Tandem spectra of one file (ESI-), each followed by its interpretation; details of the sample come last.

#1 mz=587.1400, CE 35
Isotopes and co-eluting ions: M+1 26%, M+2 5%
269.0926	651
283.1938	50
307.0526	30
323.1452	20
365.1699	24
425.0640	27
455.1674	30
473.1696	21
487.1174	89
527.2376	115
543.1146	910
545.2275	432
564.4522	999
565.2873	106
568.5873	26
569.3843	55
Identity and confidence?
Best ion formula, uncertain: C28H27O14-. Another ion of the same compound would help confirm this. Some main peaks are unassigned, so the spectrum may be mixed. Retention time: 3470 s.

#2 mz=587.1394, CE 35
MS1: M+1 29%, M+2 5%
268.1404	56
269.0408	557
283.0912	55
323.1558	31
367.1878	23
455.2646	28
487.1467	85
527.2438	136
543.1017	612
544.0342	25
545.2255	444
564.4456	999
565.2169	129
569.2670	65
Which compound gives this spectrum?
Best ion formula, uncertain: C28H27O14-. Another ion of the same compound would help confirm this. Some main peaks are unassigned, so the spectrum may be mixed. Retention time: 3473 s.

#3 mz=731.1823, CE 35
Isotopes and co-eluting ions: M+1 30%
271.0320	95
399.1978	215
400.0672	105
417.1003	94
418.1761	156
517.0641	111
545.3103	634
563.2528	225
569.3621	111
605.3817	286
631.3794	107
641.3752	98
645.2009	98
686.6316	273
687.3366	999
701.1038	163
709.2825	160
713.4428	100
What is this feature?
Best ion formula, uncertain: C34H35O18-. Some main peaks are unassigned, so the spectrum may be mixed. Retention time: 3477 s.

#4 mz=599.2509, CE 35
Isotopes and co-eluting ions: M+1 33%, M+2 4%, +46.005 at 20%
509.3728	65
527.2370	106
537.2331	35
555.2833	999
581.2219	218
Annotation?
Candidate ion formulas, none certain: C39H36FN2OS- (score 0.29, explains 71%). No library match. Retention time: 3495 s.

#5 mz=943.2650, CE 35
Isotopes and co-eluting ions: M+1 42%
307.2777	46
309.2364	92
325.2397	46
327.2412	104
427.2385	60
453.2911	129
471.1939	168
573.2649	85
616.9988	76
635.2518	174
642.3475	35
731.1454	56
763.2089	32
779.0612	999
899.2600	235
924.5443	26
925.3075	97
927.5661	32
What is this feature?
Best ion formula, uncertain: C48H47O20-. This scan alone may not settle the call. Some main peaks are unassigned, so the spectrum may be mixed. Retention time: 3511 s.

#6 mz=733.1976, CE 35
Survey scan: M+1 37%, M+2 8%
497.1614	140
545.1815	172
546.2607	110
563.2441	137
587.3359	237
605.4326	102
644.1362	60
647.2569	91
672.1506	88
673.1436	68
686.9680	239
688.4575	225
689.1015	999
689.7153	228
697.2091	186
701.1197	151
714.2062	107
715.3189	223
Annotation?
Best ion formula, uncertain: C34H37O18-. Some main peaks are unassigned, so the spectrum may be mixed. Retention time: 3514 s.

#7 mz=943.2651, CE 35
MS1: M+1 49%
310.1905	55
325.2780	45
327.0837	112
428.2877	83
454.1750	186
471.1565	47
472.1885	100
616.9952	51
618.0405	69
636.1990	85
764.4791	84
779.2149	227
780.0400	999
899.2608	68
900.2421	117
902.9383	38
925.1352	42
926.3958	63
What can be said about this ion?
Best ion formula, uncertain: C48H47O20-. This scan alone may not settle the call. Some main peaks are unassigned, so the spectrum may be mixed. Retention time: 3515 s.

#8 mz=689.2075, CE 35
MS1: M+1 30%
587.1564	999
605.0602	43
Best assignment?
Best ion formula, uncertain: C33H37O16-. This scan alone may not settle the call. Estimated probability 0.83. Retention time: 3517 s.
Assigned peaks: 587.1564 C32H27O11-

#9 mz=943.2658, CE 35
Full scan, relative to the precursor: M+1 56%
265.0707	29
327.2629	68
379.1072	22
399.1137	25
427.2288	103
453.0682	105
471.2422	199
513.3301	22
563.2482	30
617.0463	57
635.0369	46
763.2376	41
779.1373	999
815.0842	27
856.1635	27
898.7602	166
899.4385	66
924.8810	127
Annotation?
Best ion formula, uncertain: C48H47O20-. This scan alone may not settle the call. Some main peaks are unassigned, so the spectrum may be mixed. Retention time: 3517 s.

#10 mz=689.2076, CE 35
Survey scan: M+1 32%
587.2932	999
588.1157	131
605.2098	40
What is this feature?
Best ion formula, uncertain: C33H37O16-. This scan alone may not settle the call. Some main peaks are unassigned, so the spectrum may be mixed. Retention time: 3522 s.

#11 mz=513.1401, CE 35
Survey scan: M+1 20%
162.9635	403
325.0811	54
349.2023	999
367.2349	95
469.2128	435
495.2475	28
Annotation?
The ion is C26H25O11-. This scan alone may not settle the call. Some main peaks are unassigned, so the spectrum may be mixed. Retention time: 3522 s.

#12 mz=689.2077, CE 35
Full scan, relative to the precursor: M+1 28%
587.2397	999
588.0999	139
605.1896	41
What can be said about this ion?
Best ion formula, uncertain: C33H37O16-. This scan alone may not settle the call. Some main peaks are unassigned, so the spectrum may be mixed. Retention time: 3523 s.

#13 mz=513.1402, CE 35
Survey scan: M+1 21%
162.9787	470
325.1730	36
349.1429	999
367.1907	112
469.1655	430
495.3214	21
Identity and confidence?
The ion is C26H25O11-. This scan alone may not settle the call. Some main peaks are unassigned, so the spectrum may be mixed. Retention time: 3523 s.

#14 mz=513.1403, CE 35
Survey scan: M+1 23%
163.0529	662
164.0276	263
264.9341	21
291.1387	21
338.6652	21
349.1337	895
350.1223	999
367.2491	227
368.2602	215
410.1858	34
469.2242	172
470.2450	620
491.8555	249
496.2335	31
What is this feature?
The ion is C26H25O11-. This scan alone may not settle the call. Some main peaks are unassigned, so the spectrum may be mixed. Retention time: 3534 s.

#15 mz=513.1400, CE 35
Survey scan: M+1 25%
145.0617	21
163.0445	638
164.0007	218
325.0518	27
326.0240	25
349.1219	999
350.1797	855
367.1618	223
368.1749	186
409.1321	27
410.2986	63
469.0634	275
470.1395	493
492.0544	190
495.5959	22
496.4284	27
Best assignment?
The ion is C26H25O11-. This scan alone may not settle the call. Some main peaks are unassigned, so the spectrum may be mixed. Retention time: 3536 s.

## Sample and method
Listed for the study as a whole: Petroselinum crispum, blank sample
Acquired on: LTQ-FT (Thermo Fisher Scientific)
Sample: organism: Petroselinum crispum; cultivar: Paramount; tissue: shoot
Project: LC-MS analysis of parsley
Repository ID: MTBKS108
